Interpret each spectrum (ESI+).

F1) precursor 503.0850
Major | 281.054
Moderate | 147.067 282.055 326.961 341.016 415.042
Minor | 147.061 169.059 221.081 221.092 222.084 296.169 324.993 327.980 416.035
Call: Reads as siloxane background ion. Estimated probability 0.95. It comes off at 878 s.

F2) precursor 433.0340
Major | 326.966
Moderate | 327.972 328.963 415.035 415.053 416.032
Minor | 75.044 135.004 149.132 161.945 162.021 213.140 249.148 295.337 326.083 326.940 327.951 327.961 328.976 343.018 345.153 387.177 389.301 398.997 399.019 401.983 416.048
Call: Reads as inorganic or metal-containing ion. This scan alone may not settle the call. Estimated probability 0.68. It comes off at 879 s.

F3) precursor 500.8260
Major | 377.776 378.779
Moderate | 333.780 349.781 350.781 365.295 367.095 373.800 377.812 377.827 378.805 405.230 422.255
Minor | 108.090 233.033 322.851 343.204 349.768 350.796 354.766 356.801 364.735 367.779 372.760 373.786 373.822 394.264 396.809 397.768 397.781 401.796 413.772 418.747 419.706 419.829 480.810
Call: Reads as inorganic or metal-containing ion. Estimated probability 0.65. It comes off at 995 s.

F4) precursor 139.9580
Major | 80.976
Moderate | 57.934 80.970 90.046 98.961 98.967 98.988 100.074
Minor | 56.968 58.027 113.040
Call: Reads as inorganic or metal-containing ion. Estimated probability 0.80. It comes off at 997 s.

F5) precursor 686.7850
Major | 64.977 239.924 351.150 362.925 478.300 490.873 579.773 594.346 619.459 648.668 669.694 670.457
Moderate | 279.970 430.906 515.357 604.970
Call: Reads as inorganic or metal-containing ion. Estimated probability 0.65. It comes off at 991 s.

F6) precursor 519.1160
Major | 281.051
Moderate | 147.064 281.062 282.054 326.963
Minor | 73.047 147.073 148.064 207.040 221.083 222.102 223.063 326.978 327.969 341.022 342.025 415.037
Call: Reads as siloxane background ion. Estimated probability 0.95. It comes off at 877 s.

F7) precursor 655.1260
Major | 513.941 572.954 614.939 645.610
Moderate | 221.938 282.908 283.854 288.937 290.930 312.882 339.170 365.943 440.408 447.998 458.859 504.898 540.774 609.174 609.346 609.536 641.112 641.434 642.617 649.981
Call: Reads as inorganic or metal-containing ion. Estimated probability 0.65. It comes off at 992 s.

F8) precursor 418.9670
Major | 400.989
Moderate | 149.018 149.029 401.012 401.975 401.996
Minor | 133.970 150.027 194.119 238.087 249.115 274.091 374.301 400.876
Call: Reads as inorganic or metal-containing ion. This scan alone may not settle the call. Estimated probability 0.71. It comes off at 950 s.

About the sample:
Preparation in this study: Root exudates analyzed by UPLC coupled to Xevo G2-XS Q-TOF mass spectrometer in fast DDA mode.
Run type: pooled QC
Data set: CoverCrop RootExudates LCMS/MS DDA
Accession: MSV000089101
